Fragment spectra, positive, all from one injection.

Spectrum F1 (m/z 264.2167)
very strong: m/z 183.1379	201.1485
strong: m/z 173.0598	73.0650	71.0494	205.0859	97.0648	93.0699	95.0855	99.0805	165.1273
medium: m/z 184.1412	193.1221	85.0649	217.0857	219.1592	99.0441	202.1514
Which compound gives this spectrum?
C13H30NO4+; most likely C13H26O4 as [M+NH4]+. No structure assigned. Retention 1.8 min.
Annotated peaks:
71.0494 C4H7O+
73.0650 C4H9O+
85.0649 C5H9O+
93.0699 C7H9+
95.0855 C7H11+
97.0648 C6H9O+
99.0441 C5H7O2+
99.0805 C6H11O+
165.1273 C11H17O+
183.1379 C11H19O2+
201.1485 C11H21O3+
219.1592 C11H23O4+

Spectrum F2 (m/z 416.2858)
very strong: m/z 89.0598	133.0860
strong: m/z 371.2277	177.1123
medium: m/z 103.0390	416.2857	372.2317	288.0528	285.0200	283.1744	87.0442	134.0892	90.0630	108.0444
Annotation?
C18H42NO9+; most likely C18H38O9 as [M+NH4]+. No structure assigned. Retention 1.8 min.
Annotated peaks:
87.0442 C4H7O2+
89.0598 C4H9O2+
103.0390 C4H7O3+
133.0860 C6H13O3+
177.1123 C8H17O4+
283.1744 C12H27O7+
371.2277 C16H35O9+
416.2857 precursor
Structure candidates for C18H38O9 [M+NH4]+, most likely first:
0.41 3,6,9,12,15,18,21,24-octaoxahexacosan-1-ol, CCOCCOCCOCCOCCOCCOCCOCCOCCO
0.59 not listed

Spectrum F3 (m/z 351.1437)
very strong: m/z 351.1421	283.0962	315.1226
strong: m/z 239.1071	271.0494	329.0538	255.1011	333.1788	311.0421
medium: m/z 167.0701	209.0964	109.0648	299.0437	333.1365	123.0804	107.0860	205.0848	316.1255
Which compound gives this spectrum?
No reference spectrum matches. Candidate ion formulas, none certain: C18H23O7+ (63% of fragment height). If right, neutral C18H22O7, [M+H]+. Assuming C18H23O7+: fragments: 315.1226 C18H19O5+, 283.0962 C17H15O4+, 255.1011 C16H15O3+, 239.1071 C16H15O2+, 209.0964 C15H13O+, 205.0848 C12H13O3+, 167.0701 C9H11O3+, 123.0804 C8H11O+, 109.0648 C7H9O+, 107.0860 C8H11+. Mass differences fit 2 H2O to 315.1226, C6H10O4 to 205.0848. Retention 1.8 min.

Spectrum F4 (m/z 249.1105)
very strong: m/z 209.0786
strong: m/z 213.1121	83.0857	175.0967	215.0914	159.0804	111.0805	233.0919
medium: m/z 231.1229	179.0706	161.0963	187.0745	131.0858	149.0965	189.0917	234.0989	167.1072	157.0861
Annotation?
C14H17O4+; most likely C14H16O4 as [M+H]+. No structure assigned. Retention 1.9 min.

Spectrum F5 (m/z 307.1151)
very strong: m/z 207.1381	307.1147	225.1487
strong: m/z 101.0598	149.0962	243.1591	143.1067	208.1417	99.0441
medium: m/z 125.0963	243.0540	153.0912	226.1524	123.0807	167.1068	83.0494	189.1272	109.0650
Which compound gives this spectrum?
Tentative composition C14H20NaO6+. This ion alone may not settle the call. Retention 1.9 min.
Annotated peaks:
83.0494 C5H7O+
99.0441 C5H7O2+
101.0598 C5H9O2+
109.0650 C7H9O+
123.0807 C8H11O+
125.0963 C8H13O+
143.1067 C8H15O2+
149.0962 C10H13O+
153.0912 C9H13O2+
167.1068 C10H15O2+
189.1272 C13H17O+
307.1147 precursor

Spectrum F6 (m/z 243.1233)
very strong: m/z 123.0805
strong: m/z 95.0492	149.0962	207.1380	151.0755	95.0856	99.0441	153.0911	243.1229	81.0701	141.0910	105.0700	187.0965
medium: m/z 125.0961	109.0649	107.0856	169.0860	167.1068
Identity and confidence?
C12H19O5+; most likely C12H18O5 as [M+H]+. No structure assigned. Retention 1.8 min.
Annotated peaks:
81.0701 C6H9+
95.0492 C6H7O+
95.0856 C7H11+
99.0441 C5H7O2+
105.0700 C8H9+
107.0856 C8H11+
109.0649 C7H9O+
123.0805 C8H11O+
125.0961 C8H13O+
141.0910 C8H13O2+
149.0962 C10H13O+
151.0755 C9H11O2+
153.0911 C9H13O2+
167.1068 C10H15O2+
169.0860 C9H13O3+
187.0965 C9H15O4+
243.1229 precursor

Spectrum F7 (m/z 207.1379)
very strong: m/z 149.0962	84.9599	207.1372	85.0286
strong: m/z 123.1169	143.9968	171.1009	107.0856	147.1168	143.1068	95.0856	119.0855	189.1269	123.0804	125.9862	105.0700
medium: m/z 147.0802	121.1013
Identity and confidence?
C13H19O2+; most likely C13H18O2 as [M+H]+. No structure assigned. Retention 1.8 min.
Annotated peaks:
85.0286 C4H5O2+
95.0856 C7H11+
105.0700 C8H9+
107.0856 C8H11+
119.0855 C9H11+
121.1013 C9H13+
123.0804 C8H11O+
123.1169 C9H15+
143.1068 C8H15O2+
147.0802 C10H11O+
147.1168 C11H15+
149.0962 C10H13O+
189.1269 C13H17O+
207.1372 precursor

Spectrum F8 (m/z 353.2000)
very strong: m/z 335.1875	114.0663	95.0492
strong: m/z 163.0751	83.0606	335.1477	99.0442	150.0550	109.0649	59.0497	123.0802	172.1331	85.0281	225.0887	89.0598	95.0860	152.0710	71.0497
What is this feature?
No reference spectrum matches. No confident formula. Small ions: 95.0860 C7H11+, 89.0598 C4H9O2+, 85.0281 C4H5O2+, 83.0606 C4H7N2+, 71.0497 C4H7O+, 59.0497 C3H7O+. Retention 1.9 min.

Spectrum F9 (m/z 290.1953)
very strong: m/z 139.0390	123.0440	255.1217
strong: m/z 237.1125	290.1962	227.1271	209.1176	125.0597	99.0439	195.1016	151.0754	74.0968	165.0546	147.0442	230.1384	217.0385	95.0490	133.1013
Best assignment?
Tentative composition C14H28NO5+. This scan alone may not settle the call. Retention 1.7 min.
Annotated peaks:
74.0968 C4H12N+
95.0490 C6H7O+
99.0439 C5H7O2+
123.0440 C7H7O2+
125.0597 C7H9O2+
133.1013 C10H13+
139.0390 C7H7O3+
147.0442 C9H7O2+
151.0754 C9H11O2+
195.1016 C11H15O3+
209.1176 C12H17O3+
227.1271 C12H19O4+
230.1384 C11H20NO4+
290.1962 precursor

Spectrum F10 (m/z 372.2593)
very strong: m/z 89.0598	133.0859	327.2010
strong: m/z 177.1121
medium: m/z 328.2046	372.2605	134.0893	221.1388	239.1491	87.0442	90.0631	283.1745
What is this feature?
C16H38NO8+; most likely C16H34O8 as [M+NH4]+. No structure assigned. Class: Organooxygen compounds. Retention 1.7 min.
Annotated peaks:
87.0442 C4H7O2+
89.0598 C4H9O2+
133.0859 C6H13O3+
177.1121 C8H17O4+
239.1491 C10H23O6+
283.1745 C12H27O7+
327.2010 C14H31O8+
372.2605 precursor
Structure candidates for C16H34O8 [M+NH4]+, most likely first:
0.30 CCOCCOCCOCCOCCOCCOCCOCCO
0.05 CCC(O)COCCOCCOCCOCCOCCOCCO
0.65 not listed

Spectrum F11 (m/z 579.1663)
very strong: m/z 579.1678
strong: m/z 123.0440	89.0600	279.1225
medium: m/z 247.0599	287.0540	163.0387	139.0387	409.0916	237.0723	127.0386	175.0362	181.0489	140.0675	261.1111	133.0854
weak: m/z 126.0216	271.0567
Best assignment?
C25H32NaO14+; most likely C25H32O14 as [M+Na]+. No structure assigned. This scan alone may not settle the call. Retention 1.9 min.
Annotated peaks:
89.0600 C4H9O2+
123.0440 C7H7O2+
127.0386 C6H7O3+
133.0854 C6H13O3+
139.0387 C7H7O3+
163.0387 C9H7O3+
175.0362 C8H8NaO3+
181.0489 C9H9O4+
237.0723 C10H14NaO5+
247.0599 C13H11O5+
271.0567 C13H12NaO5+
279.1225 C15H19O5+
409.0916 C22H17O8+
579.1678 precursor
Structure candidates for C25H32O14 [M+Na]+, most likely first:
0.18 COc1cc(C(O)C(O)CO)ccc1OC1OC(COC(=O)c2cc(OC)c(O)c(OC)c2)C(O)C(O)C1O (in silico)
0.82 not listed

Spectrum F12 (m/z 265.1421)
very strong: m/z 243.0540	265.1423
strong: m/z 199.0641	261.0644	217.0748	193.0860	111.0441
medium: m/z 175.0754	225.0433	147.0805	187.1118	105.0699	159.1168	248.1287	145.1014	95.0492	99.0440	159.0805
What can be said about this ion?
Composition C15H21O4+; not identified further. This scan alone may not settle the call. Much of the strong signal is not assigned to this ion. Retention 1.9 min.

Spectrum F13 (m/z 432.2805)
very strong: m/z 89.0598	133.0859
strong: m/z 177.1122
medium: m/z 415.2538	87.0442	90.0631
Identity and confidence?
Likely Nonaethylene glycol, OCCOCCOCCOCCOCCOCCOCCOCCOCCO (C18H38O10, [M+NH4]+). Retention 1.9 min.
Annotated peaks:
87.0442 C4H7O2+
89.0598 C4H9O2+ from *CCOCCO
133.0859 C6H13O3+ from *CCOCCOCCO
177.1122 C8H17O4+ from *CCOCCOCCOCCO
415.2538 C18H39O10+
Structure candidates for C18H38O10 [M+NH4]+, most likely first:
0.88 Nonaethylene glycol, OCCOCCOCCOCCOCCOCCOCCOCCOCCO
0.12 not listed

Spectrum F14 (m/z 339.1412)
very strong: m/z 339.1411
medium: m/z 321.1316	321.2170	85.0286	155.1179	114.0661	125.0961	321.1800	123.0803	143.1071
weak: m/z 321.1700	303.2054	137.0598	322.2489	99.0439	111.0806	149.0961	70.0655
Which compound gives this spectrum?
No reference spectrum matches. No confident formula. Mass differences fit H2O to 321.1316. Small ions: 143.1071 C8H15O2+, 85.0286 C4H5O2+, 70.0655 C4H8N+. Retention 1.8 min.

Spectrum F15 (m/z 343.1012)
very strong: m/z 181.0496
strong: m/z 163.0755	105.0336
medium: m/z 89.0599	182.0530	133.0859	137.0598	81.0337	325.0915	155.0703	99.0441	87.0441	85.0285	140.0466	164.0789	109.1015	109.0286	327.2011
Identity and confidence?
Tentatively COc1cc(C(=O)OCC2OC(O)C(O)C(O)C2O)cc(OC)c1O or a related isomer (C15H20O10, [M+H-H2O]+). Retention 1.9 min.
Annotated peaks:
81.0337 C5H5O+
85.0285 C4H5O2+
87.0441 C4H7O2+
89.0599 C4H9O2+
99.0441 C5H7O2+
105.0336 C7H5O+
109.0286 C6H5O2+
109.1015 C8H13+
133.0859 C6H13O3+
137.0598 C8H9O2+
155.0703 C8H11O3+
163.0755 C10H11O2+
181.0496 C9H9O4+
325.0915 C15H17O8+
Structure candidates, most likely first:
0.54 COc1cc(C(=O)OCC2OC(O)C(O)C(O)C2O)cc(OC)c1O as [M+H-H2O]+
0.09 Benzoic acid + 1O, 2MeO, O-Hex, COc1cc(C(=O)OC2OC(CO)C(O)C(O)C2O)cc(OC)c1O as [M+H-H2O]+
0.03 COc1cc2cc(OC)c1OC1OC(COC2=O)C(O)C(O)C1O as [M+H]+
0.34 not listed

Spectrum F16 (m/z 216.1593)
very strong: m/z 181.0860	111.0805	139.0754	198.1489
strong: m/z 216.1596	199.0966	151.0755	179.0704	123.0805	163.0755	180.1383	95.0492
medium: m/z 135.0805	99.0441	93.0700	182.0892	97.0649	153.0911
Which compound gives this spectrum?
C11H22NO3+; most likely C11H21NO3 as [M+H]+. No structure assigned. Retention 1.8 min.
Annotated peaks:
93.0700 C7H9+
95.0492 C6H7O+
97.0649 C6H9O+
99.0441 C5H7O2+
111.0805 C7H11O+
123.0805 C8H11O+
135.0805 C9H11O+
139.0754 C8H11O2+
153.0911 C9H13O2+
180.1383 C11H18NO+
198.1489 C11H20NO2+
216.1596 precursor

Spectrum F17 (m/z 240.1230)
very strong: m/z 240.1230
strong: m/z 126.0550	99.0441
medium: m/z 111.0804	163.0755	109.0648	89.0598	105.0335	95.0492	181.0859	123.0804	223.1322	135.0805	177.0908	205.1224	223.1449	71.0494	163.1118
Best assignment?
C12H18NO4+; most likely C12H17NO4 as [M+H]+. No structure assigned. Retention 1.9 min.
Annotated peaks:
71.0494 C4H7O+
89.0598 C4H9O2+
95.0492 C6H7O+
99.0441 C5H7O2+
105.0335 C7H5O+
109.0648 C7H9O+
111.0804 C7H11O+
123.0804 C8H11O+
126.0550 C6H8NO2+
135.0805 C9H11O+
163.0755 C10H11O2+
163.1118 C11H15O+
177.0908 C11H13O2+
181.0859 C10H13O3+
240.1230 precursor

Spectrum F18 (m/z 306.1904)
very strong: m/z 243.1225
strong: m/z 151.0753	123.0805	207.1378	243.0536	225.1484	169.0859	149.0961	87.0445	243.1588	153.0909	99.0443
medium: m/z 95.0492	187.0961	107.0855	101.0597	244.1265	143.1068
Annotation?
C14H28NO6+; most likely C14H24O6 as [M+NH4]+. No structure assigned. Retention 1.8 min.
Annotated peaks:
87.0445 C4H7O2+
95.0492 C6H7O+
99.0443 C5H7O2+
101.0597 C5H9O2+
107.0855 C8H11+
123.0805 C8H11O+
143.1068 C8H15O2+
149.0961 C10H13O+
151.0753 C9H11O2+
153.0909 C9H13O2+
187.0961 C9H15O4+
207.1378 C13H19O2+
225.1484 C13H21O3+
243.1225 C12H19O5+
243.1588 C13H23O4+

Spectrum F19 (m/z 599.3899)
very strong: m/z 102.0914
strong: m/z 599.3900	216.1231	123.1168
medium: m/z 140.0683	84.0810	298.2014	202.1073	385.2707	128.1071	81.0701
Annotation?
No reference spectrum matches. Candidate ion formulas, none certain: C31H55N2O9+ (87% of fragment height). Small ions: 123.1168 C9H15+, 84.0810 C5H10N+. Retention 1.9 min.

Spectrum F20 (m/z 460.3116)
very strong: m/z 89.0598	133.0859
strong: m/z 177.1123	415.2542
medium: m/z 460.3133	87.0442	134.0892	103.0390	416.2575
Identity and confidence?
[M+NH4]+ of C20H42O10; best candidate, uncertain: PEG-10EO, CCOCCOCCOCCOCCOCCOCCOCCOCCOCCO. Class: Organooxygen compounds. Retention 1.9 min.
Annotated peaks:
87.0442 C4H7O2+
89.0598 C4H9O2+
103.0390 C4H7O3+
133.0859 C6H13O3+
177.1123 C8H17O4+
415.2542 C18H39O10+
460.3133 precursor
Structure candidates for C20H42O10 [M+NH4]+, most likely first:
0.55 PEG-10EO, CCOCCOCCOCCOCCOCCOCCOCCOCCOCCO
0.45 not listed

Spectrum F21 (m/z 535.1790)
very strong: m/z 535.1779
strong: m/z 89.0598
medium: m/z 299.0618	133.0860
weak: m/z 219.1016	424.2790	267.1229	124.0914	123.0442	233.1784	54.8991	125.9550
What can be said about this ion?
Tentative composition C24H32NaO12+. Retention 1.8 min.
Annotated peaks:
89.0598 C4H9O2+
123.0442 C7H7O2+
133.0860 C6H13O3+
219.1016 C13H15O3+
267.1229 C14H19O5+
299.0618 C9H15O11+
535.1779 precursor

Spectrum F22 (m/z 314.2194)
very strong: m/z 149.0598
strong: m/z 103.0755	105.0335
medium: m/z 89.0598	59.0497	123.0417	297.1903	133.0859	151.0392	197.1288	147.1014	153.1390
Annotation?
Likely hexaethylene glycol monomethyl ether, COCCOCCOCCOCCOCCOCCO (C13H28O7, [M+NH4]+). Retention 1.9 min.
Annotated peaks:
59.0497 C3H7O+
89.0598 C4H9O2+
103.0755 C5H11O2+ from *CCOCCOC
105.0335 C7H5O+
133.0859 C6H13O3+
147.1014 C7H15O3+ from *CCOCCOCCOC
149.0598 C9H9O2+
297.1903 C13H29O7+
Structure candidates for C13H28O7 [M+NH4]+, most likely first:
0.70 hexaethylene glycol monomethyl ether, COCCOCCOCCOCCOCCOCCO
0.30 not listed

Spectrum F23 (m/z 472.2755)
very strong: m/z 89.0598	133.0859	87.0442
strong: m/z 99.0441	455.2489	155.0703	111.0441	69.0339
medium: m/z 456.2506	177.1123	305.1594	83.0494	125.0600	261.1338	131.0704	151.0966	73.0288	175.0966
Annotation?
C20H42NO11+; most likely C20H38O11 as [M+NH4]+. No structure assigned. Retention 1.9 min.
Annotated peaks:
69.0339 C4H5O+
73.0288 C3H5O2+
83.0494 C5H7O+
87.0442 C4H7O2+
89.0598 C4H9O2+
99.0441 C5H7O2+
111.0441 C6H7O2+
125.0600 C7H9O2+
131.0704 C6H11O3+
133.0859 C6H13O3+
151.0966 C6H15O4+
155.0703 C8H11O3+
175.0966 C8H15O4+
177.1123 C8H17O4+
455.2489 C20H39O11+
Structure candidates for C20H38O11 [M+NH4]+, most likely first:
0.06 OCCOCCOCCOCCOC=COC=COCCOCCOCCOCCO (in silico)
0.04 OCCOCCOCCOCCOC1COC2C(OCCOCCOCCO)COC12 (in silico)
0.90 not listed

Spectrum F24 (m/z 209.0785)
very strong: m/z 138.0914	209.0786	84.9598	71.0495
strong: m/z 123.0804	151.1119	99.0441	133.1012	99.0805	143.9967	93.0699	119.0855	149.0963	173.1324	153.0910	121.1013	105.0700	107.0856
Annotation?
Composition C9H14NaO4+; not identified further. This ion alone may not settle the call. Retention 1.9 min.

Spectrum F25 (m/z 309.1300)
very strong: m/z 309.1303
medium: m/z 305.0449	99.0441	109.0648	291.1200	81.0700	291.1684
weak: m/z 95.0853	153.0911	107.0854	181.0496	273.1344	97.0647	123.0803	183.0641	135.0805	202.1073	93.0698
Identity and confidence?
C14H22NaO6+; most likely C14H22O6 as [M+Na]+. No structure assigned. This scan alone may not settle the call. Retention 1.8 min.
Annotated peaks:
81.0700 C6H9+
93.0698 C7H9+
95.0853 C7H11+
97.0647 C6H9O+
99.0441 C5H7O2+
107.0854 C8H11+
109.0648 C7H9O+
123.0803 C8H11O+
135.0805 C9H11O+
153.0911 C9H13O2+
181.0496 C9H9O4+
273.1344 C13H21O6+
291.1200 C14H20NaO5+
309.1303 precursor

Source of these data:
Organism: Homo sapiens
Mass spectrometer: Q Exactive
Time: day 8
Extract: ethanol-water (9:1)
Material: feces
Method: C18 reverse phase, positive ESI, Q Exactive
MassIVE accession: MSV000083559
